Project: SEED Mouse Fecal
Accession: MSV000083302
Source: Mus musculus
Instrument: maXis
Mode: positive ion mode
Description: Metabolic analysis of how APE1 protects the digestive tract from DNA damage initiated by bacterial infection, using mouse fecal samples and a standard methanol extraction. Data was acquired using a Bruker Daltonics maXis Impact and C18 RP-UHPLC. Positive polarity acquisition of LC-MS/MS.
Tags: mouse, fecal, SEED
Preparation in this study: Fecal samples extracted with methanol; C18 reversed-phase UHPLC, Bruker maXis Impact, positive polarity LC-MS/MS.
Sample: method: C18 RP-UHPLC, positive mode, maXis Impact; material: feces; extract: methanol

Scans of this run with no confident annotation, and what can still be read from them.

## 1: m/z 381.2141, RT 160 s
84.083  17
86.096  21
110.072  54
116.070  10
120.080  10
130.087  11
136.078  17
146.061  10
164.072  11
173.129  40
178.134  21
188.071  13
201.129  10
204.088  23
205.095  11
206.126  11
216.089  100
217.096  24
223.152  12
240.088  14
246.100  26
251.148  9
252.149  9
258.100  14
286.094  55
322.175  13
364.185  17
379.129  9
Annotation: Neutral losses: C8H13NO5 to 178.134. Fragments with one fitting formula: 116.070 C5H10NO2+, 86.096 C5H12N+, 84.083 C5H10N+. Commonly read as 86.096 (leucine or isoleucine immonium), 84.083 (lysine or pipecolate immonium), though other structures fit. Tentative formulas, best first: C18H29N4O5+ (score 0.20, explains 88%). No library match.

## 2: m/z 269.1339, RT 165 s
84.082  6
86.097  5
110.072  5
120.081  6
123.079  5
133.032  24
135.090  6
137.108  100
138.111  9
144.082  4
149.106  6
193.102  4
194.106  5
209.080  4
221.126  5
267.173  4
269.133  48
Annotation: Fragments with one fitting formula: 137.108 C8H13N2+, 84.082 C5H10N+. No formula scored well. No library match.

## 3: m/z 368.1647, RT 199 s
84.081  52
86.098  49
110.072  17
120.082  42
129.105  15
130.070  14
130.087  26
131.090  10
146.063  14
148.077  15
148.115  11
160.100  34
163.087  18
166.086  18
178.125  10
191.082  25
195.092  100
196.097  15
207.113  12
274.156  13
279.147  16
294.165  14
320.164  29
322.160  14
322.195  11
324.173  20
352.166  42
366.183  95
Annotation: Neutral losses: CH2O2 to 322.160, CH4S to 320.164, C2H2O3 to 294.165. Fragments with one fitting formula: 86.098 C5H12N+, 84.081 C5H10N+. Commonly read as 86.098 (leucine or isoleucine immonium), 84.081 (lysine or pipecolate immonium), though other structures fit. No formula scored well. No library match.

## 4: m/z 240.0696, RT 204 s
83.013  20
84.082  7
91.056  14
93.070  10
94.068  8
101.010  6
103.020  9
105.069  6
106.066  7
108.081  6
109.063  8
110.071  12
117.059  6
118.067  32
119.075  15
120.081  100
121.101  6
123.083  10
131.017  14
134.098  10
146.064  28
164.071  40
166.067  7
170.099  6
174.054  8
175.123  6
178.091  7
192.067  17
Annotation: Neutral losses: CH4S to 192.067. Fragments with one fitting formula: 84.082 C5H10N+. Tentative formulas, best first: C11H14NO3S+ (score 0.39, explains 86%). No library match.

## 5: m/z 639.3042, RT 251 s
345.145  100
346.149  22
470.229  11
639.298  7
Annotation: Ion C33H43N4O9+, likely [M+H]+ of C33H42N4O9; structure open. Likely class: Tetrapyrroles and derivatives.

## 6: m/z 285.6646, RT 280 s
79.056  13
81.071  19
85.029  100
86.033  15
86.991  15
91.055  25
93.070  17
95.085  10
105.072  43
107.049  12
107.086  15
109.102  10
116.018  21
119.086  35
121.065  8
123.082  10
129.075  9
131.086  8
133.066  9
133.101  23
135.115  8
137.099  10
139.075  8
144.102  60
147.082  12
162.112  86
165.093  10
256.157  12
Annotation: Fragments with one fitting formula: 85.029 C4H5O2+, 81.071 C6H9+, 79.056 C6H7+. No formula scored well. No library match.

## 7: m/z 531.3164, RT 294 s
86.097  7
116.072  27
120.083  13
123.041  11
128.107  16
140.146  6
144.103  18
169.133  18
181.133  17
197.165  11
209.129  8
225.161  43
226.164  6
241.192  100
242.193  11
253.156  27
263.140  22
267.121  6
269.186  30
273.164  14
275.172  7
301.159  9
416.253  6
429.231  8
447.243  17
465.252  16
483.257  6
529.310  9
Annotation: Ion C28H43N4O6+, likely [M+H]+ of C28H42N4O6; structure open.
Fragment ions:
- 86.097 = C5H12N+
- 116.072 = C5H10NO2+
- 120.083 = C8H10N+
- 123.041 = C2H7N2O4+
- 128.107 = C7H14NO+
- 140.146 = C9H18N+
- 144.103 = C7H14NO2+
- 169.133 = C9H17N2O+
- 181.133 = C10H17N2O+
- 197.165 = C11H21N2O+
- 209.129 = C11H17N2O2+
- 225.161 = C12H21N2O2+
- 241.192 = C13H25N2O2+
- 253.156 = C13H21N2O3+
- 263.140 = C14H19N2O3+
- 267.121 = C14H19O5+
- 269.186 = C14H25N2O3+
- 273.164 = C21H21+
- 275.172 = C11H23N4O4+
- 416.253 = C23H34N3O4+
- 447.243 = C26H31N4O3+ (C2H12O3 lost)
- 465.252 = C26H33N4O4+ (C2H10O2 lost)
- 483.257 = C26H35N4O5+ (C2H8O lost)

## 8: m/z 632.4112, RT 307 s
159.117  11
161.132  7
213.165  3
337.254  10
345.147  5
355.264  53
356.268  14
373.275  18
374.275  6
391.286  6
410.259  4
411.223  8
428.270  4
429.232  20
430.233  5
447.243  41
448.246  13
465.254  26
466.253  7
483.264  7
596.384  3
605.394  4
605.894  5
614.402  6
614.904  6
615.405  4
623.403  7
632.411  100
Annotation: Neutral losses: H2O to 614.402. Tentative formulas, best first: C36H58NO8+ (score 0.60, explains 82%); C31H58N3O10+ (score 0.17, explains 85%). Top candidate: [M+H]+ of C36H57NO8. If C36H58NO8+: fragment formulas: 614.402 C36H56NO7+, 465.254 C25H37O8+, 447.243 C25H35O7+, 429.232 C25H33O6+, 428.270 C22H38NO7+, 410.259 C22H36NO6+, 391.286 C24H39O4+, 373.275 C24H37O3+, 355.264 C24H35O2+, 345.147 C23H21O3+, 337.254 C24H33O+, 213.165 C16H21+, 161.132 C12H17+, 159.117 C12H15+. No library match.

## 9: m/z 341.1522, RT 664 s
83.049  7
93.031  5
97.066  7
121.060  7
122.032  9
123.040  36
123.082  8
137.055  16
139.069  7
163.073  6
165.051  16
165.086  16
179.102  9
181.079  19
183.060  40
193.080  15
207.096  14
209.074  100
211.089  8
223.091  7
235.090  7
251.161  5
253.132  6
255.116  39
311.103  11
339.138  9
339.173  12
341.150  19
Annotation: Tentative formulas, best first: C16H25N2O4S+ (score 0.11, explains 91%). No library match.

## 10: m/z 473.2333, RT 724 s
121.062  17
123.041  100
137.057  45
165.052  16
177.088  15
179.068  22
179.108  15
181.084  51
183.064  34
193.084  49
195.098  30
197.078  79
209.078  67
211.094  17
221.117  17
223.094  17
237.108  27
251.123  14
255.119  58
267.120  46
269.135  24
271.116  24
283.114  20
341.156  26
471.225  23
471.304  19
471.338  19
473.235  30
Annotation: Tentative composition C21H38NaO10+. This ion alone may not settle the call.
Fragment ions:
- 121.062 = C6H10NaO+
- 123.041 = C5H8NaO2+
- 137.057 = C6H10NaO2+
- 165.052 = C7H10NaO3+
- 177.088 = C9H14NaO2+
- 179.068 = C8H12NaO3+
- 179.108 = C11H15O2+
- 193.084 = C9H14NaO3+
- 195.098 = C9H16NaO3+
- 197.078 = C8H14NaO4+
- 209.078 = C9H14NaO4+
- 211.094 = C9H16NaO4+
- 223.094 = C10H16NaO4+
- 251.123 = C12H20NaO4+
- 267.120 = C12H20NaO5+
- 269.135 = C12H22NaO5+
- 283.114 = C12H20NaO6+
- 341.156 = C15H26NaO7+
- 473.235 = C21H38NaO10+ (precursor)
